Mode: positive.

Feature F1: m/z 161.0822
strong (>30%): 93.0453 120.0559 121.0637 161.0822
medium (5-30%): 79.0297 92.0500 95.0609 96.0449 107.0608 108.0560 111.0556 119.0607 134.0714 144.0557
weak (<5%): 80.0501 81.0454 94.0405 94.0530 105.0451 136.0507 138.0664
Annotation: Fragments with one fitting formula: 108.0560 C5H6N3+, 107.0608 C6H7N2+, 96.0449 C5H6NO+, 95.0609 C5H7N2+, 93.0453 C5H5N2+, 92.0500 C6H6N+, 79.0297 C4H3N2+. Retention 670 s.

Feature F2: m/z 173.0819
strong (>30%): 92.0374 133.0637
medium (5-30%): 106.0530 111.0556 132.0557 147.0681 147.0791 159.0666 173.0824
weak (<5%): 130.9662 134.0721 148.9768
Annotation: Fragments with one fitting formula: 159.0666 C7H11O4+, 147.0681 C7H7N4+. Retention 405 s.

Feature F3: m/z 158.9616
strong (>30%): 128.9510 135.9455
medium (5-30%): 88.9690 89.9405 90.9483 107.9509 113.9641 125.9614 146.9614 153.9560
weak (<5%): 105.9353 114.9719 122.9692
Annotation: Likely inorganic or metal-containing ion. (p = 0.80). Retention 29 s.

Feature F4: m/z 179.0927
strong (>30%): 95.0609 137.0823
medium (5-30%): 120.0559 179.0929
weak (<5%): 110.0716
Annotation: Mass differences fit C2H2O to 137.0823. Fragments with one fitting formula: 137.0823 C5H13O4+, 95.0609 C5H7N2+. Retention 405 s.

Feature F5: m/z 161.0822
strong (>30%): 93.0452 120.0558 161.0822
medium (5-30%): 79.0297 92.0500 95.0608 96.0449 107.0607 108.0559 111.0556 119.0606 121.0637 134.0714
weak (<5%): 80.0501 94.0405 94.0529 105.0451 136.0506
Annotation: Fragments with one fitting formula: 96.0449 C5H6NO+, 93.0452 C5H5N2+, 92.0500 C6H6N+, 79.0297 C4H3N2+. Retention 349 s.

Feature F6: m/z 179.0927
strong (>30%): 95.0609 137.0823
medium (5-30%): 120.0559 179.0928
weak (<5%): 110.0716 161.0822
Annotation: Mass differences fit C2H2O to 137.0823. Fragments with one fitting formula: 137.0823 C5H13O4+, 95.0609 C5H7N2+. Retention 307 s.

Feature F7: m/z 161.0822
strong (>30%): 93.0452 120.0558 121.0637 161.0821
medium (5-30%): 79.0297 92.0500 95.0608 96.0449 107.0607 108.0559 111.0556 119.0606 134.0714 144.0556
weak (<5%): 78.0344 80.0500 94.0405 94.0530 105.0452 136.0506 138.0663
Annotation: Fragments with one fitting formula: 96.0449 C5H6NO+, 93.0452 C5H5N2+, 92.0500 C6H6N+, 79.0297 C4H3N2+. Retention 618 s.

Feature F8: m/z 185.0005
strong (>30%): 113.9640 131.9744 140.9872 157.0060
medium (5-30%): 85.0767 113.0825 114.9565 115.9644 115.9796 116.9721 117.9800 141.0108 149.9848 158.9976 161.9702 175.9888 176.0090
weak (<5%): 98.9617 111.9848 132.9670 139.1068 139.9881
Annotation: Likely inorganic or metal-containing ion. (p = 0.80). Retention 669 s.

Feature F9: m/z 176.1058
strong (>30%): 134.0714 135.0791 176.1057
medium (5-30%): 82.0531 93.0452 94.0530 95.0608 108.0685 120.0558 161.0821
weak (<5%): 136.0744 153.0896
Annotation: Fragments with one fitting formula: 161.0821 C7H13O4+. Retention 653 s.

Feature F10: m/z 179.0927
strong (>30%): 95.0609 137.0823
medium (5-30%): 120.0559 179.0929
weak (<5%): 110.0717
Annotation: Mass differences fit C2H2O to 137.0823. Fragments with one fitting formula: 137.0823 C5H13O4+, 95.0609 C5H7N2+. Retention 492 s.

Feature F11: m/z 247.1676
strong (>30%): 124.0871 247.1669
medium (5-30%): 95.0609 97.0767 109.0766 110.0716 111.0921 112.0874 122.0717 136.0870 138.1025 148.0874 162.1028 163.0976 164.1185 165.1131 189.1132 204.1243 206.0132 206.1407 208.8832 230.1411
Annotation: Tentative composition C12H19N6+. This scan alone may not settle the call. (p = 0.73). Retention 625 s.
Peak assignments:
95.0609 = C5H7N2+ (loss of C7H12N4)
97.0767 = C5H9N2+ (loss of C7H10N4)
109.0766 = C6H9N2+ (loss of C6H10N4)
110.0716 = C5H8N3+ (loss of C7H11N3)
111.0921 = C6H11N2+ (loss of C6H8N4)
112.0874 = C5H10N3+ (loss of C7H9N3)
148.0874 = C8H10N3+ (loss of C4H9N3)
206.1407 = C10H16N5+ (loss of C2H3N)
230.1411 = C12H16N5+ (loss of NH3)
247.1669 = C12H19N6+ (precursor)

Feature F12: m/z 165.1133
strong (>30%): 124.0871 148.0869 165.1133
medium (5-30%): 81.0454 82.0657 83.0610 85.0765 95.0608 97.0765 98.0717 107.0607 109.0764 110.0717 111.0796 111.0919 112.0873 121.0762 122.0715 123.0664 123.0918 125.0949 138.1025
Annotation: Possibly a dimer of the ion at 83.0610. Mass differences fit NH3 to 148.0869, HCN to 138.1025, C3H6 to 123.0664. Fragments with one fitting formula: 123.0664 C4H11O4+, 112.0873 C5H10N3+, 110.0717 C5H8N3+, 109.0764 C6H9N2+, 107.0607 C6H7N2+, 98.0717 C4H8N3+, 97.0765 C5H9N2+, 95.0608 C5H7N2+, 85.0765 C4H9N2+, 83.0610 C4H7N2+, 82.0657 C5H8N+, 81.0454 C4H5N2+. Retention 611 s.

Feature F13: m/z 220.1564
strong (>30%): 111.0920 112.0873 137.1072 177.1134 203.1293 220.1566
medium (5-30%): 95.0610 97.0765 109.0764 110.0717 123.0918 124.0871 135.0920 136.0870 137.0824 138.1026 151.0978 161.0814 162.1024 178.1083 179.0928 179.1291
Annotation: Tentative composition C11H18N5+. Another ion of the same compound would help confirm this. (p = 0.86). Retention 620 s.
Peak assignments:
95.0610 = C5H7N2+ (loss of C6H11N3)
97.0765 = C5H9N2+ (loss of C6H9N3)
109.0764 = C6H9N2+ (loss of C5H9N3)
110.0717 = C5H8N3+ (loss of C6H10N2)
111.0920 = C6H11N2+ (loss of C5H7N3)
112.0873 = C5H10N3+ (loss of C6H8N2)
123.0918 = C7H11N2+ (loss of C4H7N3)
135.0920 = C8H11N2+ (loss of C3H7N3)
137.0824 = C6H9N4+ (loss of C5H9N)
220.1566 = C11H18N5+ (precursor)

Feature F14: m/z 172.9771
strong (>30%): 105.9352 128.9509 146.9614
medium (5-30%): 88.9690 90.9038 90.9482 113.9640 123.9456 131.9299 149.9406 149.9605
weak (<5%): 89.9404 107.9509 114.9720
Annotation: Likely inorganic or metal-containing ion. (p = 0.80). Retention 52 s.

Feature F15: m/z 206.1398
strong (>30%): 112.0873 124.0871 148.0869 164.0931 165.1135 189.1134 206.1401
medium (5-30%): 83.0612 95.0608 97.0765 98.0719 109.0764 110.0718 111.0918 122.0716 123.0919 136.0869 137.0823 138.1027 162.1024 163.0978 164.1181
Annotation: Mass differences fit NH3 to 189.1134, C3H6 to 164.0931. Fragments with one fitting formula: 165.1135 C7H17O4+, 164.0931 C6H14NO4+, 163.0978 C7H15O4+, 137.0823 C5H13O4+, 112.0873 C5H10N3+, 110.0718 C5H8N3+, 109.0764 C6H9N2+, 98.0719 C4H8N3+, 97.0765 C5H9N2+, 95.0608 C5H7N2+, 83.0612 C4H7N2+. Retention 668 s.

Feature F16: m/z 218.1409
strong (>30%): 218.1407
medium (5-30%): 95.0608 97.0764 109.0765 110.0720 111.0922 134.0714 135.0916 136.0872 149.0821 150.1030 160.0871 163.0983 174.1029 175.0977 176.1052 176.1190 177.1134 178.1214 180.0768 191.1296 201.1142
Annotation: Tentative composition C11H16N5+. This scan alone may not settle the call. Retention 608 s.

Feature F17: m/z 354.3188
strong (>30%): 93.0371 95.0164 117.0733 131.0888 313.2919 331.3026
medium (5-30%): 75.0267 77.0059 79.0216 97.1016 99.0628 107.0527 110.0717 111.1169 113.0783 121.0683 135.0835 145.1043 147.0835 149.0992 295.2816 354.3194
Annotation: Fragments with one fitting formula: 110.0717 C5H8N3+, 97.1016 C7H13+. Retention 624 s.

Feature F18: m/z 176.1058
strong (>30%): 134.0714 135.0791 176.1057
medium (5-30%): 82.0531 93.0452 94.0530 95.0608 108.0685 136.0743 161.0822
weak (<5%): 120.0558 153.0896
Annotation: Fragments with one fitting formula: 161.0822 C7H13O4+. Retention 632 s.

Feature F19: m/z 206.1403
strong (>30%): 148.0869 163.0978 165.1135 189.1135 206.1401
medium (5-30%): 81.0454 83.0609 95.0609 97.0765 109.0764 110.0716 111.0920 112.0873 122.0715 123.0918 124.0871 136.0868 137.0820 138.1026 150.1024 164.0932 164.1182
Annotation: Mass differences fit NH3 to 189.1135, C3H6 to 164.0932. Fragments with one fitting formula: 165.1135 C7H17O4+, 164.0932 C6H14NO4+, 163.0978 C7H15O4+, 137.0820 C5H13O4+, 112.0873 C5H10N3+, 97.0765 C5H9N2+, 95.0609 C5H7N2+, 83.0609 C4H7N2+, 81.0454 C4H5N2+. Retention 626 s.

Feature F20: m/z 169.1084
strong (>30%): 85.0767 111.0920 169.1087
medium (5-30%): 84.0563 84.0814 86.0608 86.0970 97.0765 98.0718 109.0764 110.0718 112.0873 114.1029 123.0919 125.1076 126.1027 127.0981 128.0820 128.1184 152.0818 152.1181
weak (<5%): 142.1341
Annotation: Mass differences fit HNCO to 126.1027. Fragments with one fitting formula: 112.0873 C5H10N3+, 111.0920 C6H11N2+, 110.0718 C5H8N3+, 109.0764 C6H9N2+, 98.0718 C4H8N3+, 97.0765 C5H9N2+, 86.0970 C5H12N+, 86.0608 C4H8NO+, 85.0767 C4H9N2+, 84.0814 C5H10N+, 84.0563 C3H6N3+. Retention 611 s.

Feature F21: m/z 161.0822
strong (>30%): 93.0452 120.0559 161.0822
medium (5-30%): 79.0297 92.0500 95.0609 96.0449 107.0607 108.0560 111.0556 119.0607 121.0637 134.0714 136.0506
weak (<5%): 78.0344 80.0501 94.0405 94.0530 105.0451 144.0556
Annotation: Fragments with one fitting formula: 96.0449 C5H6NO+, 95.0609 C5H7N2+, 93.0452 C5H5N2+, 92.0500 C6H6N+, 79.0297 C4H3N2+. Retention 529 s.

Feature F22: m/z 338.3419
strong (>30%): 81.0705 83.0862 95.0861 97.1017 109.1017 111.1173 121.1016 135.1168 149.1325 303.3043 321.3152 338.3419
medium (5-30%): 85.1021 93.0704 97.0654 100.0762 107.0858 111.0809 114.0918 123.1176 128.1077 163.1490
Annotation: Mass differences fit NH3 to 321.3152, H2O + NH3 to 303.3043. Fragments with one fitting formula: 128.1077 C7H14NO+, 123.1176 C9H15+, 114.0918 C6H12NO+, 111.1173 C8H15+, 111.0809 C7H11O+, 109.1017 C8H13+, 100.0762 C5H10NO+, 97.1017 C7H13+, 97.0654 C6H9O+, 95.0861 C7H11+, 93.0704 C7H9+, 85.1021 C6H13+, 83.0862 C6H11+, 81.0705 C6H9+. Retention 633 s.

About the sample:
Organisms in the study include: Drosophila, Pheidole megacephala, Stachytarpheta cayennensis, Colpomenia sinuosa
MS platform: Q Exactive
Preparation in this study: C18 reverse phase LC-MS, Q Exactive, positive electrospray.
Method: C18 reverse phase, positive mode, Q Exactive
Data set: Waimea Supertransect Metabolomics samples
